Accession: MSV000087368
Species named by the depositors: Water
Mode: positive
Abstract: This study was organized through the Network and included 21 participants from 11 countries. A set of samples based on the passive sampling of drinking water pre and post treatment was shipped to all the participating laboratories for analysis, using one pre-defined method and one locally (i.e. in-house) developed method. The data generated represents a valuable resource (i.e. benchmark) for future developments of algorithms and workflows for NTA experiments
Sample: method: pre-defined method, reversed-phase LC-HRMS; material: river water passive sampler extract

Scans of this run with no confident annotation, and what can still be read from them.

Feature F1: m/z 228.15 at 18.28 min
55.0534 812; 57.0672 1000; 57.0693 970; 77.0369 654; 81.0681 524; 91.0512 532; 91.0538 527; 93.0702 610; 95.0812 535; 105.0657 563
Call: Fragments with one fitting formula: 93.0702 C7H9+, 91.0538 C7H7+.

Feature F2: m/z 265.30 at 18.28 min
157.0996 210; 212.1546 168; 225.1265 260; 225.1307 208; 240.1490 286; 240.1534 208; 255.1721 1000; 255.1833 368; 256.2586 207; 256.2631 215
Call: Not annotated.

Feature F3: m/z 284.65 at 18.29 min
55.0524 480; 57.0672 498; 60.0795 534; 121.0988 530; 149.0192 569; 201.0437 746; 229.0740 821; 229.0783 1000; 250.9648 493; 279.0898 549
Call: Unassigned.

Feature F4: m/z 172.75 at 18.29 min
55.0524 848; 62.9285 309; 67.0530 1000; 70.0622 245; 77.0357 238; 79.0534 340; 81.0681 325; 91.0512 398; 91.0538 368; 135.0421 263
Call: No annotation.

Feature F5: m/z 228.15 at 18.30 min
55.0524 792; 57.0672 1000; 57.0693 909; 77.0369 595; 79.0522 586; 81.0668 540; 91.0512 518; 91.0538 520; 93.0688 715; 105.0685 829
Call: Fragments with one fitting formula: 91.0538 C7H7+.

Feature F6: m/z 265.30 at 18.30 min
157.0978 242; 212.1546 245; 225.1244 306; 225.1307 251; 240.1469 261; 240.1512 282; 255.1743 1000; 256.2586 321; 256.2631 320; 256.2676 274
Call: Unknown.

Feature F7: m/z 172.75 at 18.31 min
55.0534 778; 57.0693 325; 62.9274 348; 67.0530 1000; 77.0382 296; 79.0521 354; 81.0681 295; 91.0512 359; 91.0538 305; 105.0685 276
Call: Not annotated.

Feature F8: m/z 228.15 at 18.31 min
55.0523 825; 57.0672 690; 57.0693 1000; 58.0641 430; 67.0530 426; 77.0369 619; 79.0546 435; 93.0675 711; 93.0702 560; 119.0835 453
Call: Fragments with one fitting formula: 93.0702 C7H9+, 79.0546 C6H7+.

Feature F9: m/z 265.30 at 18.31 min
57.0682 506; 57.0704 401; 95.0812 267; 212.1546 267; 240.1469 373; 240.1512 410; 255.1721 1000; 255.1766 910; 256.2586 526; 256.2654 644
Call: Fragments with one fitting formula: 57.0704 C4H9+.

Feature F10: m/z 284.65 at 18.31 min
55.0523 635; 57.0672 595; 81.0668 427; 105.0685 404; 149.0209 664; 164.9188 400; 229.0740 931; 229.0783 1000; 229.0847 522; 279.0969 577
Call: No confident match or formula.

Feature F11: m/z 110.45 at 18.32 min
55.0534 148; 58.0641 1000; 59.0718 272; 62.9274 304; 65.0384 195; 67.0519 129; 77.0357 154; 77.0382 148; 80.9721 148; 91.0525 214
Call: Unknown.

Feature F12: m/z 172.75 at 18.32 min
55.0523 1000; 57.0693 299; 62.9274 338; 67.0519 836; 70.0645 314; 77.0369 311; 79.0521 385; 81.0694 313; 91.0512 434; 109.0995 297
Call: Unknown.

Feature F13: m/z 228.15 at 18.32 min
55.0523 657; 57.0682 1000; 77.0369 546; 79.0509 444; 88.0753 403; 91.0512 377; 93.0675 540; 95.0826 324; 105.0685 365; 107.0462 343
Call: Not annotated.

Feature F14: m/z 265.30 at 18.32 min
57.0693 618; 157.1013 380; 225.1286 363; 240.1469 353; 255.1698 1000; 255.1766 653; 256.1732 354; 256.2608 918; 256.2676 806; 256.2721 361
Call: Not annotated.

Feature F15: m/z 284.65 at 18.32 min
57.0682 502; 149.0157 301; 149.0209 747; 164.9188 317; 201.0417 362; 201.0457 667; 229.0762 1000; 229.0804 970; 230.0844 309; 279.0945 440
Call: No confident match or formula.

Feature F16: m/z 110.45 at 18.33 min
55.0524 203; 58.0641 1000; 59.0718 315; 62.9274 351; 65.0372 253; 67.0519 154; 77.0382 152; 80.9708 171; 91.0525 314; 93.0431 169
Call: No confident match or formula.

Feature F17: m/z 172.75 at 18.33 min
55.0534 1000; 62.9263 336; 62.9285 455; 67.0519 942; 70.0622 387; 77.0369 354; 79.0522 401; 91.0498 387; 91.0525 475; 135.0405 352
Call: Not annotated.

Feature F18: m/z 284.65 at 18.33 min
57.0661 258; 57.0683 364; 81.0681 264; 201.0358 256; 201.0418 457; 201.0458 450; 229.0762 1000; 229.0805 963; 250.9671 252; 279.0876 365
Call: No annotation.

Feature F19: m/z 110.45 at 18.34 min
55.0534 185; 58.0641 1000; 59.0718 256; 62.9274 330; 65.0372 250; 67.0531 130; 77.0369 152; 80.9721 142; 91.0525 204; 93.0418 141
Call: Not annotated.

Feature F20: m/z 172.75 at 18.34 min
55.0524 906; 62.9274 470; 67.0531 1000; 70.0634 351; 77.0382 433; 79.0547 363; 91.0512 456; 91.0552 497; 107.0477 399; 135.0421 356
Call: No confident match or formula.

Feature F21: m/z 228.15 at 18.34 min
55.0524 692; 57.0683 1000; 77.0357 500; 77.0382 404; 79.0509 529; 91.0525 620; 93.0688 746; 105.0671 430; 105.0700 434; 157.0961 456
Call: Fragments with one fitting formula: 105.0700 C8H9+, 77.0382 C6H5+.

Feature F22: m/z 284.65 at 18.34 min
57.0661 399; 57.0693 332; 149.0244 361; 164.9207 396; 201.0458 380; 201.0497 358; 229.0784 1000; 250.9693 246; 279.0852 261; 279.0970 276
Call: No confident match or formula.

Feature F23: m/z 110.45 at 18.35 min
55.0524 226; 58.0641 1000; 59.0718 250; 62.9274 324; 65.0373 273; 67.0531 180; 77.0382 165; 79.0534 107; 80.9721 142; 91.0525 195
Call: Unassigned.

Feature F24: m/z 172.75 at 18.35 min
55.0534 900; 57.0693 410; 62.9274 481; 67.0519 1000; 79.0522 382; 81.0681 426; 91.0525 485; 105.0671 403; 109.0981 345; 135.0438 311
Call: Not annotated.

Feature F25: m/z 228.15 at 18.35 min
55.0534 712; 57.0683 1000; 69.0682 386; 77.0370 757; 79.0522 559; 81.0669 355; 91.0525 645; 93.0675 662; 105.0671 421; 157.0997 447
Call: Unknown.

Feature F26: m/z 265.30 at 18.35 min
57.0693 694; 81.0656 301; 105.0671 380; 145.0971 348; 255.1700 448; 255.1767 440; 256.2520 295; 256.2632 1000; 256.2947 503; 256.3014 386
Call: Unassigned.

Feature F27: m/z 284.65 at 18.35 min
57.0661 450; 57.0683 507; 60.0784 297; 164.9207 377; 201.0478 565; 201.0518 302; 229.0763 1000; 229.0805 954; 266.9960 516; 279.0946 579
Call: Unknown.

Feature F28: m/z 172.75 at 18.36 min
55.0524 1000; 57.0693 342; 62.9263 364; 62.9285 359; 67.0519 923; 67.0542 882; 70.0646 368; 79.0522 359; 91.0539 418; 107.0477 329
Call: Unassigned.

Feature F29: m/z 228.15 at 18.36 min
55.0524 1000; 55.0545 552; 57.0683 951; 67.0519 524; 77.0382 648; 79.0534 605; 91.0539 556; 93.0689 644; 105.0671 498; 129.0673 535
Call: Fragments with one fitting formula: 91.0539 C7H7+, 77.0382 C6H5+, 55.0545 C4H7+.

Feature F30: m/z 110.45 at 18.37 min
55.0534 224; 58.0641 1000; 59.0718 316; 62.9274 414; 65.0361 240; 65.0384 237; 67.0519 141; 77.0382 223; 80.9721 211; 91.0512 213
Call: Unknown.

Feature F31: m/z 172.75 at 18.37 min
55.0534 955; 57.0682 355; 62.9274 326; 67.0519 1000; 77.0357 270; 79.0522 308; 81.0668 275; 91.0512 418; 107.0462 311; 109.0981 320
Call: No confident match or formula.

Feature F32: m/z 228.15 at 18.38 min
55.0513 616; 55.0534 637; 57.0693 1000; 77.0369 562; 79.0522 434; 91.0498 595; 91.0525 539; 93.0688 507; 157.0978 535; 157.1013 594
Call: Fragments with one fitting formula: 157.1013 C12H13+.

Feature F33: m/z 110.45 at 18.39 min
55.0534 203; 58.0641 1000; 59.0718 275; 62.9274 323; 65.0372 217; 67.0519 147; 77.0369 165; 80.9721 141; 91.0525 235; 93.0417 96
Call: No confident match or formula.

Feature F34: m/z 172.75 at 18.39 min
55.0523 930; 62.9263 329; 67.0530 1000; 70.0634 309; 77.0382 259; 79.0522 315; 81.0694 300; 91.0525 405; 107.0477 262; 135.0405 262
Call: No confident match or formula.
